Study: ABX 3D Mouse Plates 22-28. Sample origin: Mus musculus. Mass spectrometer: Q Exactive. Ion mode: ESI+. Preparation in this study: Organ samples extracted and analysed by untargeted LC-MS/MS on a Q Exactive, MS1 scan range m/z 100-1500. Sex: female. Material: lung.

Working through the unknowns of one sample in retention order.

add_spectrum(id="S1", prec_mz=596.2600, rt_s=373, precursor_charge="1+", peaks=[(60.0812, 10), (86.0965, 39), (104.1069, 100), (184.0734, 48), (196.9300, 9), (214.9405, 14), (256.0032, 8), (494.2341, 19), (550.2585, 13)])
Small ions: 104.1069 C5H14NO+, 86.0965 C5H12N+, 60.0812 C3H10N+.

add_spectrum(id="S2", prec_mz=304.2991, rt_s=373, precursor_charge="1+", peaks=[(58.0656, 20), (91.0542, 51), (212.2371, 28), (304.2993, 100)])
Likely Benzododecinium, CCCCCCCCCCCC[N+](C)(C)Cc1ccccc1 or a close isomer (C21H38N, [M]+). Class: Benzene and substituted derivatives. Estimated probability 0.76.
Assigned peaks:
  58.0656 C3H8N+
  91.0542 C7H7+
  212.2371 C14H30N+ (C7H8 lost)
  304.2993 precursor
Ranked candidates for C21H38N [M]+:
  0.76 Benzododecinium, CCCCCCCCCCCC[N+](C)(C)Cc1ccccc1
  0.24 none of these

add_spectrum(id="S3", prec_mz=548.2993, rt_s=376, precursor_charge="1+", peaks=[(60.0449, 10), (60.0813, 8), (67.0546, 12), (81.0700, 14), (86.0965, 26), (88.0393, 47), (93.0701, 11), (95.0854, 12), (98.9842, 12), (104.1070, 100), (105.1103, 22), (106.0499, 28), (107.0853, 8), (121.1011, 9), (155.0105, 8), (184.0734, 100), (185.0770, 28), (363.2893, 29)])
A weak lead: LPS 20:3, C26H46NO9P, [M+H]+. Estimated probability 0.53.
Assigned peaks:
  60.0449 C2H6NO+
  60.0813 C3H10N+
  67.0546 C5H7+
  81.0700 C6H9+
  86.0965 C5H12N+
  88.0393 C3H6NO2+
  93.0701 C7H9+
  95.0854 C7H11+
  98.9842 H4O4P+
  104.1070 C5H14NO+
  106.0499 C3H8NO3+
  107.0853 C8H11+
  121.1011 C9H13+
  155.0105 C3H8O5P+
  184.0734 C5H15NO4P+
  363.2893 C23H39O3+

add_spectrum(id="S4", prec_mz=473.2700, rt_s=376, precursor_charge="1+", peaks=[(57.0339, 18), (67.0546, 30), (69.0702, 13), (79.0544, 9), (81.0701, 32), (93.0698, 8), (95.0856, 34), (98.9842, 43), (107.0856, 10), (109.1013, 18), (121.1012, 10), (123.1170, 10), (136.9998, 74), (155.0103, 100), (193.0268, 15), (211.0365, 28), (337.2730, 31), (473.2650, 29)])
Small ions: 123.1170 C9H15+, 121.1012 C9H13+, 109.1013 C8H13+, 107.0856 C8H11+, 95.0856 C7H11+, 93.0698 C7H9+, 81.0701 C6H9+, 79.0544 C6H7+, 69.0702 C5H9+, 67.0546 C5H7+, 57.0339 C3H5O+.

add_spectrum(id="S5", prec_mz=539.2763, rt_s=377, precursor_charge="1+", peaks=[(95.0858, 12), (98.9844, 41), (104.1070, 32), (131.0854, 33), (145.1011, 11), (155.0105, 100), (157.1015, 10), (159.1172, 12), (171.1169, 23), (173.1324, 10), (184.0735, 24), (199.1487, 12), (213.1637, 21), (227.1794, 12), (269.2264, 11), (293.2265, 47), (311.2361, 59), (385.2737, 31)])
Ion formula probably C28H44O8P+. This ion alone may not settle the call. Estimated probability 0.54.
Assigned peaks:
  95.0858 C7H11+
  98.9844 H4O4P+
  131.0854 C10H11+
  145.1011 C11H13+
  155.0105 C3H8O5P+
  157.1015 C12H13+
  159.1172 C12H15+
  171.1169 C13H15+
  173.1324 C13H17+
  184.0735 C9H12O4+•
  199.1487 C15H19+
  213.1637 C16H21+
  227.1794 C17H23+
  269.2264 C20H29+
  293.2265 C22H29+
  311.2361 C22H31O+
  385.2737 C25H37O3+

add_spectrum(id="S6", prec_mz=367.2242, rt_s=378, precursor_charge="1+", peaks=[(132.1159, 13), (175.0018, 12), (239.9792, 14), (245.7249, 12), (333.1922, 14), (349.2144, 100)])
Ion formula probably C22H32NaO3+. This scan alone may not settle the call. Estimated probability 0.71.
Assigned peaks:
  349.2144 C22H30NaO2+ (H2O lost)

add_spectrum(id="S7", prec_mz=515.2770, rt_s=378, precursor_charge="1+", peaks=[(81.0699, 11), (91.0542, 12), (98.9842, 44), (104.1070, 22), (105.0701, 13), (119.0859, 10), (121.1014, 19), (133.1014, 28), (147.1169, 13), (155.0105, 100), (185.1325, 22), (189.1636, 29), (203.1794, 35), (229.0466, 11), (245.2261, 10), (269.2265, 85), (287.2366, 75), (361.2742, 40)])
Ion formula probably C26H44O8P+. Estimated probability 0.82.
Assigned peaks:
  81.0699 C6H9+
  91.0542 C7H7+
  98.9842 H4O4P+
  105.0701 C8H9+
  119.0859 C9H11+
  121.1014 C9H13+
  133.1014 C10H13+
  147.1169 C11H15+
  155.0105 C3H8O5P+
  185.1325 C14H17+
  189.1636 C14H21+
  203.1794 C15H23+
  229.0466 C6H14O7P+
  245.2261 C18H29+
  269.2265 C20H29+
  287.2366 C20H31O+
  361.2742 C23H37O3+

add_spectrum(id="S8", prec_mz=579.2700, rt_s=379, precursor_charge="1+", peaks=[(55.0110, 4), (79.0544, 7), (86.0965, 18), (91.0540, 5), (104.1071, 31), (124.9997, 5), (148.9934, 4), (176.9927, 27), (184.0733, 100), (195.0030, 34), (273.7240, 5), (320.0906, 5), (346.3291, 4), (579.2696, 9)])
Small ions: 104.1071 C5H14NO+, 91.0540 C7H7+, 86.0965 C5H12N+, 79.0544 C6H7+.

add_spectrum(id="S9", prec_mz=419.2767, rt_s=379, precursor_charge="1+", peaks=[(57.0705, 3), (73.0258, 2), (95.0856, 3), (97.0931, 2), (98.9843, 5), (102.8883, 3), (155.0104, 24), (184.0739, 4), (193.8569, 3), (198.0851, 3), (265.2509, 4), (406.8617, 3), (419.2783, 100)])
Small ions: 95.0856 C7H11+, 57.0705 C4H9+. Formula candidates: C23H40NaO5+ (score 0.09, explains 59%).

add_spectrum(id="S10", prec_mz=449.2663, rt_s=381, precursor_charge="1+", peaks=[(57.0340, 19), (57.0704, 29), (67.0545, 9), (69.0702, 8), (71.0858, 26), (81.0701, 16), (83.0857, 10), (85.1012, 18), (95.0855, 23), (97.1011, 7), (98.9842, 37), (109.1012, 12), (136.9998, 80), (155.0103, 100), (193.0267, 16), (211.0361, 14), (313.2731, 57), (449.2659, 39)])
Small ions: 109.1012 C8H13+, 97.1011 C7H13+, 95.0855 C7H11+, 85.1012 C6H13+, 83.0857 C6H11+, 81.0701 C6H9+, 71.0858 C5H11+, 69.0702 C5H9+, 67.0545 C5H7+, 57.0704 C4H9+, 57.0340 C3H5O+. Formula candidates: C22H42O7P+ (score 0.40, explains 98%).

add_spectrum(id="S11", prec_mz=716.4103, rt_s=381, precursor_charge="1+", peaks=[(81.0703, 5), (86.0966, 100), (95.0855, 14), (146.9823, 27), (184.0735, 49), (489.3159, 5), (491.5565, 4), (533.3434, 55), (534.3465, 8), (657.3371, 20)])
Losses from the precursor: C3H9N to 657.3371. Small ions: 95.0855 C7H11+, 86.0966 C5H12N+.

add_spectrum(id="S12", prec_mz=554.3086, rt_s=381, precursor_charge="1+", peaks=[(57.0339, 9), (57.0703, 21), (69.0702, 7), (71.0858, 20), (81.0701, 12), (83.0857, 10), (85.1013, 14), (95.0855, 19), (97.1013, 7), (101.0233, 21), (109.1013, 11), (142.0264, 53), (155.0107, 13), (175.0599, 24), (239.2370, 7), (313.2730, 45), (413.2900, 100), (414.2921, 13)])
Likely the lipid PE 20:1;O2 (C25H48NO10P, [M+H]+). Estimated probability 0.83.
Assigned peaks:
  57.0339 C3H5O+
  57.0703 C4H9+
  69.0702 C5H9+
  71.0858 C5H11+
  81.0701 C6H9+
  83.0857 C6H11+
  85.1013 C6H13+
  95.0855 C7H11+
  97.1013 C7H13+
  101.0233 C4H5O3+
  109.1013 C8H13+
  142.0264 C2H9NO4P+
  155.0107 C3H8O5P+
  175.0599 C7H11O5+
  239.2370 C16H31O+
  313.2730 C19H37O3+
  413.2900 C23H41O6+

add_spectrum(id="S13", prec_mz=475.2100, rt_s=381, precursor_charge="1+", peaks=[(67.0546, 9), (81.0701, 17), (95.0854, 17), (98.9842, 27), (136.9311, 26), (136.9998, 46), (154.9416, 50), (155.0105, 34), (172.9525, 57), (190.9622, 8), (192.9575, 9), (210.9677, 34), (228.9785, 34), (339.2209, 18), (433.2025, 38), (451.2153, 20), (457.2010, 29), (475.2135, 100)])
Losses from the precursor: H2O to 457.2010. Small ions: 95.0854 C7H11+, 81.0701 C6H9+, 67.0546 C5H7+.

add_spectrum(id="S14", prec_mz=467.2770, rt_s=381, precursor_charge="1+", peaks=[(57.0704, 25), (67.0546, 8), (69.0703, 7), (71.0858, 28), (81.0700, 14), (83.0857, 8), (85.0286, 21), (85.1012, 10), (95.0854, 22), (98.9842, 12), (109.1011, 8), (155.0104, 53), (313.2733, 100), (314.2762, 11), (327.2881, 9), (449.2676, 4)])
Ion formula probably C22H44O8P+. Class: Glycerophospholipids. Estimated probability 0.68.
Assigned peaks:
  57.0704 C4H9+
  67.0546 C5H7+
  69.0703 C5H9+
  71.0858 C5H11+
  81.0700 C6H9+
  83.0857 C6H11+
  85.0286 C4H5O2+
  85.1012 C6H13+
  95.0854 C7H11+
  98.9842 H4O4P+
  109.1011 C8H13+
  155.0104 C3H8O5P+
  313.2733 C19H37O3+
  449.2676 C22H42O7P+ (H2O lost)

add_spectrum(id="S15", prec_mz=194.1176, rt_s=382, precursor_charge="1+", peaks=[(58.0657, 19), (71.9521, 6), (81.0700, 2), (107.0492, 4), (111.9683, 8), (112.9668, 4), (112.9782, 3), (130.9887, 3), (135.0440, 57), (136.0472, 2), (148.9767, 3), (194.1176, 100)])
Ion C11H16NO2+, likely [M]+ of C11H16NO2; structure open. Estimated probability 0.79.
Assigned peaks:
  58.0657 C3H8N+
  81.0700 C6H9+
  107.0492 C7H7O+ (C4H9NO lost)
  135.0440 C8H7O2+ (C3H9N lost)
  194.1176 precursor
Ranked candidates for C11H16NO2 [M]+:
  0.48 (4-carboxyphenyl)methyl-trimethylazanium, C[N+](C)(C)Cc1ccc(C(=O)O)cc1
  0.03 (3-carboxyphenyl)methyl-trimethylazanium, C[N+](C)(C)Cc1cccc(C(=O)O)c1
  0.49 none of these
